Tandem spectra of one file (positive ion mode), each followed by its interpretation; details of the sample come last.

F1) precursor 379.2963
362.287/16
361.285/78 (C22H37N2O2+ (H2O lost))
345.263/18
344.259/100 (C22H34NO2+ (H2O + NH3 lost))
290.213/15 (C18H28NO2+ (C4H11NO lost))
273.185/34
255.175/18
245.190/38 (C17H25O+ (C5H14N2O2 lost))
227.180/20
203.107/15 (C13H15O2+ (C9H24N2O lost))
189.091/13 (C12H13O2+ (C10H26N2O lost))
185.097/16 (C13H13O+ (C9H26N2O2 lost))
175.113/25 (C12H15O+)
175.076/36 (C11H11O2+)
171.117/14 (C13H15+)
163.076/38 (C10H11O2+)
161.097/19 (C11H13O+)
157.102/13 (C12H13+)
151.076/25 (C9H11O2+)
147.081/40 (C10H11O+)
135.081/13 (C9H11O+)
81.071/14 (C6H9+)
Which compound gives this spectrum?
Tentative composition C22H39N2O3+. RT 5.0 min.

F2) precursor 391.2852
356.267/23
355.264/100 (C24H35O2+ (2 H2O lost))
338.256/13
337.253/62 (C24H33O+ (3 H2O lost))
319.243/17 (C24H31+ (H8O4 lost))
227.181/13 (C17H23+ (C7H16O4 lost))
213.165/20 (C16H21+ (C8H18O4 lost))
199.149/19 (C15H19+ (C9H20O4 lost))
185.133/13 (C14H17+)
177.128/19 (C12H17O+)
173.133/29 (C13H17+)
163.112/13 (C11H15O+)
161.133/32 (C12H17+)
159.118/52 (C12H15+)
149.133/15 (C11H17+)
147.117/35 (C11H15+)
145.102/26 (C11H13+)
135.117/24 (C10H15+)
133.102/27 (C10H13+)
121.102/19 (C9H13+)
119.086/20 (C9H11+)
107.086/22 (C8H11+)
Annotation?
C24H39O4+; most likely C24H38O4 as [M+H]+. No structure assigned. Likely class: Steroids and steroid derivatives. A better scan would help confirm this. RT 5.0 min.
Ranked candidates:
- CC(CCC(=O)O)C1CCC2C3CC(=O)C4CC(O)CCC4(C)C3CCC12C as [M+H]+: 0.14
- 3beta,7beta-Dihydroxychol-5-en-24-oic Acid, CC(CCC(=O)O)C1CCC2C3C(O)C=C4CC(O)CCC4(C)C3CCC12C as [M+H]+: 0.06
- Muricholic acid, CC(CCC(=O)O)C1CCC2C3C(O)C(O)C4CC(O)CCC4(C)C3CCC12C as [M+H-H2O]+: 0.04
- 12alpha-hydroxy-3-oxo-5beta-cholan-24-oate, CC(CCC(=O)O)C1CCC2C3CCC4CC(=O)CCC4(C)C3CC(O)C12C as [M+H]+: 0.03
- other: 0.73

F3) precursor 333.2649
315.196/69
313.183/16
285.185/18
279.233/33 (C18H31O2+ (3 H2O lost))
269.192/17
267.175/16
261.221/13 (C18H29O+ (H8O4 lost))
187.112/17
163.076/14
159.116/14 (C12H15+ (C6H22O5 lost))
149.133/15 (C11H17+ (C7H20O5 lost))
147.118/24 (C11H15+ (C7H22O5 lost))
147.081/100 (C10H11O+ (C8H26O4 lost))
139.113/14 (C9H15O+ (C9H22O4 lost))
135.117/18 (C10H15+ (C8H22O5 lost))
133.102/15 (C10H13+)
131.087/17 (C10H11+)
121.101/18 (C9H13+)
119.086/17 (C9H11+)
109.101/35 (C8H13+)
95.087/22 (C7H11+)
81.071/27 (C6H9+)
What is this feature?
C18H37O5+; most likely C18H36O5 as [M+H]+. No structure assigned. Likely class: Fatty Acyls. A better scan would help confirm this. RT 5.0 min.

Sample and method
Sample origin: Mus musculus
MS platform: maXis
Preparation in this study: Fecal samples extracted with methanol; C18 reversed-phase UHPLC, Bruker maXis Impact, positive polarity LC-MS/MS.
Extract: methanol
Method: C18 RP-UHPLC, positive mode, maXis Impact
Material: feces
Project: SEED Mouse Fecal
Accession: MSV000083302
